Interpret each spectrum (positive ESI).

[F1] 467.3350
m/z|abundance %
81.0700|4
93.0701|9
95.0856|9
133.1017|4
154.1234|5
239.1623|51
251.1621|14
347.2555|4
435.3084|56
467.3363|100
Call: Losses from the precursor: CH4O to 435.3084. By mass alone: 154.1234 C9H16NO+, 133.1017 C10H13+, 95.0856 C7H11+, 93.0701 C7H9+, 81.0700 C6H9+. Tentative formulas, best first: C25H48NaO6+, score 0.08. Observed at 11.2 min.

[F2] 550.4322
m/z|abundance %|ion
89.0599|17|
93.0701|7|C7H9+
111.1170|100|C8H15+
119.0856|10|C9H11+
133.1015|6|C10H13+
145.1223|20|C8H17O2+
172.1332|6|C9H18NO2+
199.1694|70|C12H23O2+
307.2830|6|
501.3982|8|
Call: Best ion formula, uncertain: C29H60NO8+. Another ion of the same compound would help confirm this. Estimated probability 0.73. Observed at 11.1 min.

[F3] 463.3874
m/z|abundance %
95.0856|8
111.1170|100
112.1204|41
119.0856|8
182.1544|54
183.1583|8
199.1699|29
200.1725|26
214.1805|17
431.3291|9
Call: By mass alone: 119.0856 C9H11+, 111.1170 C8H15+, 95.0856 C7H11+. Observed at 11.2 min.

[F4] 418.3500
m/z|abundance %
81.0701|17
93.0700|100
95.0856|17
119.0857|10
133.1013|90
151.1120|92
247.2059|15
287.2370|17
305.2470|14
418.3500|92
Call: By mass alone: 151.1120 C10H15O+, 133.1013 C10H13+, 119.0857 C9H11+, 95.0856 C7H11+, 93.0700 C7H9+, 81.0701 C6H9+. Observed at 11.0 min.

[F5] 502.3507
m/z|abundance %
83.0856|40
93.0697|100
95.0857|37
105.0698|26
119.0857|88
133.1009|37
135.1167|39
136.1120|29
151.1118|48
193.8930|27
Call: By mass alone: 151.1118 C10H15O+, 136.1120 C9H14N+, 135.1167 C10H15+, 133.1009 C10H13+, 119.0857 C9H11+, 105.0698 C8H9+, 95.0857 C7H11+, 93.0697 C7H9+, 83.0856 C6H11+. Observed at 11.2 min.

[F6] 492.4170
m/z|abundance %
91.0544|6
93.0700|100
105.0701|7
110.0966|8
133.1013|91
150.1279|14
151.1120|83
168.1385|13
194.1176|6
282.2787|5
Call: By mass alone: 168.1385 C10H18NO+, 151.1120 C10H15O+, 150.1279 C10H16N+, 133.1013 C10H13+, 110.0966 C7H12N+, 105.0701 C8H9+, 93.0700 C7H9+, 91.0544 C7H7+. Tentative formulas, best first: C29H54N3O3+, score 0.31. Observed at 11.1 min.

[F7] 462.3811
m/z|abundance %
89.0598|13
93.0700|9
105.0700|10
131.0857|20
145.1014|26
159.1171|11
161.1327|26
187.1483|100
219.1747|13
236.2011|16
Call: By mass alone: 161.1327 C12H17+, 159.1171 C12H15+, 145.1014 C11H13+, 131.0857 C10H11+, 105.0700 C8H9+, 93.0700 C7H9+, 89.0598 C4H9O2+. Observed at 11.1 min.

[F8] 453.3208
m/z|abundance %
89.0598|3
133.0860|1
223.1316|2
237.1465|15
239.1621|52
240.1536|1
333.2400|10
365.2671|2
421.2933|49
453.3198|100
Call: Best ion formula, uncertain: C26H45O6+. Another ion of the same compound would help confirm this. Observed at 11.1 min.

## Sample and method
Source given for the study: environmental samples
Instrument: Q Exactive
Sample: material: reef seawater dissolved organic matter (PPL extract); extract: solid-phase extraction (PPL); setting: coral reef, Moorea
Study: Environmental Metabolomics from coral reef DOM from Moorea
